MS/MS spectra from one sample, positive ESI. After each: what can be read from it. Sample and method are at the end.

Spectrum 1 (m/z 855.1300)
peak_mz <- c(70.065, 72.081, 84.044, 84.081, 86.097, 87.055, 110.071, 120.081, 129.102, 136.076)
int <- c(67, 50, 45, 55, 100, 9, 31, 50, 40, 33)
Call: By mass alone: 136.076 C8H10NO+, 120.081 C8H10N+, 110.071 C5H8N3+, 87.055 C3H7N2O+, 86.097 C5H12N+, 84.081 C5H10N+, 84.044 C4H6NO+, 72.081 C4H10N+, 70.065 C4H8N+. No formula scored well. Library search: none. Retention time: 5.4 min.

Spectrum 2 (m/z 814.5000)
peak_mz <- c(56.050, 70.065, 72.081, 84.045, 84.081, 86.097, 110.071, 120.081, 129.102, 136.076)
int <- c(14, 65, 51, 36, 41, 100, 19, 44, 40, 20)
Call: By mass alone: 136.076 C8H10NO+, 120.081 C8H10N+, 110.071 C5H8N3+, 86.097 C5H12N+, 84.081 C5H10N+, 84.045 C4H6NO+, 72.081 C4H10N+, 70.065 C4H8N+, 56.050 C3H6N+. No formula scored well. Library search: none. Retention time: 5.2 min.

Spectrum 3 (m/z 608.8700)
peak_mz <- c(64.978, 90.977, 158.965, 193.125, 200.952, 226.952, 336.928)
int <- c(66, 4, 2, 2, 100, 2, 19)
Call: Reads as inorganic or metal-containing ion. (p = 0.80). Retention time: 11.8 min.

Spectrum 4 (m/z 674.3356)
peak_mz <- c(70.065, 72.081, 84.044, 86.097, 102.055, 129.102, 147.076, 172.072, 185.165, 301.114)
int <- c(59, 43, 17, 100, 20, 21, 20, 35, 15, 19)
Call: C28H48N7O12+; most likely C28H47N7O12 as [M+H]+. No structure assigned. A better scan would help confirm this. (p = 0.88). Retention time: 2.4 min.
Peak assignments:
- 70.065 C4H8N+
- 72.081 C4H10N+
- 84.044 C4H6NO+
- 86.097 C5H12N+
- 102.055 C4H8NO2+
- 147.076 C5H11N2O3+
- 172.072 C6H10N3O3+
- 185.165 C10H21N2O+

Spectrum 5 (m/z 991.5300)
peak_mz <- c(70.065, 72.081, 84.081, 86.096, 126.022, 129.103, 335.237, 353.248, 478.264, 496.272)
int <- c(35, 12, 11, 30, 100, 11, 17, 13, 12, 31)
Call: By mass alone: 86.096 C5H12N+, 84.081 C5H10N+, 72.081 C4H10N+, 70.065 C4H8N+. No formula scored well. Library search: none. Retention time: 3.9 min.

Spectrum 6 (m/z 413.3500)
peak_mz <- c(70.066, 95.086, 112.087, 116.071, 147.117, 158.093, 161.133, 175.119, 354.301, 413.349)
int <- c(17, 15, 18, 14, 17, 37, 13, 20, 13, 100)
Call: Likely C16:0 N-Acyl Arginine, CCCCCCCCCCCCCCCC(=O)NC(CCCN=C(N)N)C(=O)O or a close isomer (C22H44N4O3, [M+H]+). Class: Carboxylic acids and derivatives. (p = 0.79). Retention time: 6.0 min.
Chance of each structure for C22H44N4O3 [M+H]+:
- C16:0 N-Acyl Arginine, CCCCCCCCCCCCCCCC(=O)NC(CCCN=C(N)N)C(=O)O: 0.35
- none of these: 0.65
Peak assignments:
- 70.066 C4H8N+
- 95.086 C7H11+
- 112.087 C5H10N3+
- 116.071 C5H10NO2+
- 147.117 C11H15+
- 158.093 C6H12N3O2+
- 161.133 C12H17+
- 175.119 C6H15N4O2+
- 354.301 C21H40NO3+ (loss of CH5N3)
- 413.349 C22H45N4O3+ precursor

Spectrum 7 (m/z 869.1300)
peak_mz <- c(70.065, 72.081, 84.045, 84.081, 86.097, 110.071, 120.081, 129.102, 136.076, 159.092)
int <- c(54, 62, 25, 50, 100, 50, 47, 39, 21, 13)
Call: By mass alone: 159.092 C10H11N2+, 136.076 C8H10NO+, 120.081 C8H10N+, 110.071 C5H8N3+, 86.097 C5H12N+, 84.081 C5H10N+, 84.045 C4H6NO+, 72.081 C4H10N+, 70.065 C4H8N+. No formula scored well. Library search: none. Retention time: 4.8 min.

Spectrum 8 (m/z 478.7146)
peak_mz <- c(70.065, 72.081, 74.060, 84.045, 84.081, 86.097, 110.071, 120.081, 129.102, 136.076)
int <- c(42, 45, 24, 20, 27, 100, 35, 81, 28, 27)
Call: By mass alone: 136.076 C8H10NO+, 120.081 C8H10N+, 110.071 C5H8N3+, 86.097 C5H12N+, 84.081 C5H10N+, 84.045 C4H6NO+, 74.060 C3H8NO+, 72.081 C4H10N+, 70.065 C4H8N+. No formula scored well. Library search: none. Retention time: 2.3 min.

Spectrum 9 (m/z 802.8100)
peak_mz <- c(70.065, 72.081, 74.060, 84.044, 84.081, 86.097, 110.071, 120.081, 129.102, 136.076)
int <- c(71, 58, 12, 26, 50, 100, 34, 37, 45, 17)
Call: By mass alone: 136.076 C8H10NO+, 120.081 C8H10N+, 110.071 C5H8N3+, 86.097 C5H12N+, 84.081 C5H10N+, 84.044 C4H6NO+, 74.060 C3H8NO+, 72.081 C4H10N+, 70.065 C4H8N+. No formula scored well. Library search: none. Retention time: 4.5 min.

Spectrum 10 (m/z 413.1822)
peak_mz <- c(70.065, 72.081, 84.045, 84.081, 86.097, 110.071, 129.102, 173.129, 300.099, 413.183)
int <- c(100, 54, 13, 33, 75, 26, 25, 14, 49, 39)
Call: C16H30N4NaO5S+; most likely C16H30N4O5S as [M+Na]+. No structure assigned. Class: Polypeptides. Another ion of the same compound would help confirm this. (p = 0.89). Retention time: 2.5 min.
Peak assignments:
- 70.065 C4H8N+
- 72.081 C4H10N+
- 84.045 C4H6NO+
- 84.081 C5H10N+
- 86.097 C5H12N+
- 110.071 C5H8N3+
- 173.129 C8H17N2O2+
- 300.099 C10H19N3NaO4S+
- 413.183 C16H30N4NaO5S+ precursor

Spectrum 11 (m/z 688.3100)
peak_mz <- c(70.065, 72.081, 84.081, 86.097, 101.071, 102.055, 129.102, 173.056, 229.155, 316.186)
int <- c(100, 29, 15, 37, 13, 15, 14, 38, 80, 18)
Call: By mass alone: 173.056 C6H9N2O4+, 102.055 C4H8NO2+, 101.071 C4H9N2O+, 86.097 C5H12N+, 84.081 C5H10N+, 72.081 C4H10N+, 70.065 C4H8N+. No formula scored well. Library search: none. Retention time: 2.3 min.

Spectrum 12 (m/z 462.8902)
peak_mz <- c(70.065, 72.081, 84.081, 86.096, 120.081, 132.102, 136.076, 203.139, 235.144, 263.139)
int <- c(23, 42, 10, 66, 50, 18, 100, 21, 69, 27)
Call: By mass alone: 136.076 C8H10NO+, 132.102 C6H14NO2+, 120.081 C8H10N+, 86.096 C5H12N+, 84.081 C5H10N+, 72.081 C4H10N+, 70.065 C4H8N+. No formula scored well. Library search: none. Retention time: 2.8 min.

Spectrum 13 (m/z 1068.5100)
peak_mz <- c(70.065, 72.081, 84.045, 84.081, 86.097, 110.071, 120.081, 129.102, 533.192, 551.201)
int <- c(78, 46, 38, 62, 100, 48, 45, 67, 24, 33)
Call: By mass alone: 120.081 C8H10N+, 110.071 C5H8N3+, 86.097 C5H12N+, 84.081 C5H10N+, 84.045 C4H6NO+, 72.081 C4H10N+, 70.065 C4H8N+. No formula scored well. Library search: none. Retention time: 4.5 min.

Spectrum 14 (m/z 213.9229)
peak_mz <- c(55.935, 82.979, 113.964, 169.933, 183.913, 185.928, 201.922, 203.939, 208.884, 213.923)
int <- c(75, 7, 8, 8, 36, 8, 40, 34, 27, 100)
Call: Reads as inorganic or metal-containing ion. (p = 0.80). Retention time: 12.5 min.

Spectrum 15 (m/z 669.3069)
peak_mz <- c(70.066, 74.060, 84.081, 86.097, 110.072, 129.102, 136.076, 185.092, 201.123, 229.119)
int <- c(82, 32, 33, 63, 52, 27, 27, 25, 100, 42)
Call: By mass alone: 136.076 C8H10NO+, 110.072 C5H8N3+, 86.097 C5H12N+, 84.081 C5H10N+, 74.060 C3H8NO+, 70.066 C4H8N+. No formula scored well. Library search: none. Retention time: 2.4 min.

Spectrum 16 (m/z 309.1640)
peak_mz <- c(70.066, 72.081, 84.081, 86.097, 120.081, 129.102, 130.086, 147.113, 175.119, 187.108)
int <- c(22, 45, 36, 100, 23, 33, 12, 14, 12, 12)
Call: By mass alone: 147.113 C6H15N2O2+, 130.086 C6H12NO2+, 120.081 C8H10N+, 86.097 C5H12N+, 84.081 C5H10N+, 72.081 C4H10N+, 70.066 C4H8N+. No formula scored well. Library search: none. Retention time: 1.1 min.

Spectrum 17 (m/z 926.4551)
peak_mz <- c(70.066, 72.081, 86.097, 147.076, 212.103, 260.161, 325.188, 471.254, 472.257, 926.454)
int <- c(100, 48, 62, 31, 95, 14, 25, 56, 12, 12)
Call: By mass alone: 147.076 C5H11N2O3+, 86.097 C5H12N+, 72.081 C4H10N+, 70.066 C4H8N+. No formula scored well. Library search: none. Retention time: 3.0 min.

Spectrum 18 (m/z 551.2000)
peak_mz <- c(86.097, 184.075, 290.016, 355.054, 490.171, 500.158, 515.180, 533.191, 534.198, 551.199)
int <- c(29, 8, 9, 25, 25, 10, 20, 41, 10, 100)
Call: Precursor loses H2O to 533.191, 2 H2O to 515.180. By mass alone: 86.097 C5H12N+. No formula scored well. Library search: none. Retention time: 4.5 min.

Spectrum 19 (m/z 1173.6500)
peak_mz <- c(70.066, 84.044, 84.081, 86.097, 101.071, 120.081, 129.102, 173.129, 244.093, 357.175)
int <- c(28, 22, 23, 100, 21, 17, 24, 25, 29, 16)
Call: By mass alone: 173.129 C8H17N2O2+, 120.081 C8H10N+, 101.071 C4H9N2O+, 86.097 C5H12N+, 84.081 C5H10N+, 84.044 C4H6NO+, 70.066 C4H8N+. No formula scored well. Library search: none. Retention time: 4.6 min.

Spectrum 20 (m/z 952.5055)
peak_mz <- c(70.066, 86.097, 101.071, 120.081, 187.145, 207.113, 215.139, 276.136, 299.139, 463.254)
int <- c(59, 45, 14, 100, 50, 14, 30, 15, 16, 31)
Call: By mass alone: 120.081 C8H10N+, 101.071 C4H9N2O+, 86.097 C5H12N+, 70.066 C4H8N+. No formula scored well. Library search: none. Retention time: 3.9 min.

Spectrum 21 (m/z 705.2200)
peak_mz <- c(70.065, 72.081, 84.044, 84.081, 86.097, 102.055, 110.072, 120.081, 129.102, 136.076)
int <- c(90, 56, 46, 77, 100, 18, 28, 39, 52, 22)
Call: By mass alone: 136.076 C8H10NO+, 120.081 C8H10N+, 110.072 C5H8N3+, 102.055 C4H8NO2+, 86.097 C5H12N+, 84.081 C5H10N+, 84.044 C4H6NO+, 72.081 C4H10N+, 70.065 C4H8N+. No formula scored well. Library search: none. Retention time: 5.2 min.

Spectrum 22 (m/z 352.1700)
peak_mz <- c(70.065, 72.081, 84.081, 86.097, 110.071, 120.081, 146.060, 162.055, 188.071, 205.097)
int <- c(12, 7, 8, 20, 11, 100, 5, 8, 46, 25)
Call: By mass alone: 120.081 C8H10N+, 110.071 C5H8N3+, 86.097 C5H12N+, 84.081 C5H10N+, 72.081 C4H10N+, 70.065 C4H8N+. No formula scored well. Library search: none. Retention time: 3.0 min.

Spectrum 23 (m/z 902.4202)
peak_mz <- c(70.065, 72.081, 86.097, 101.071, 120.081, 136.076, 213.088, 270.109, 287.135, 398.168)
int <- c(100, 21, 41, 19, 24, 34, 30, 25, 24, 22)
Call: By mass alone: 136.076 C8H10NO+, 120.081 C8H10N+, 101.071 C4H9N2O+, 86.097 C5H12N+, 72.081 C4H10N+, 70.065 C4H8N+. No formula scored well. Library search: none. Retention time: 3.4 min.

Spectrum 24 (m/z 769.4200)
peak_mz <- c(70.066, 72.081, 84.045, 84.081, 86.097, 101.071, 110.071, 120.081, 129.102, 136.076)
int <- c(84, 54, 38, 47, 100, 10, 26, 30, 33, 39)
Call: By mass alone: 136.076 C8H10NO+, 120.081 C8H10N+, 110.071 C5H8N3+, 101.071 C4H9N2O+, 86.097 C5H12N+, 84.081 C5H10N+, 84.045 C4H6NO+, 72.081 C4H10N+, 70.066 C4H8N+. No formula scored well. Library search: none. Retention time: 5.5 min.

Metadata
Organism or sample type: Mus musculus
Instrument: Q Exactive
Preparation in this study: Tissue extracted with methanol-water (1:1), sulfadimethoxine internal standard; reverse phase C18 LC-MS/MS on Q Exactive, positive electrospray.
Extract: methanol-water (1:1)
Material: jejunum
Method: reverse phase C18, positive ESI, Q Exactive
Project: ABX 3D Mouse Plates 1-16
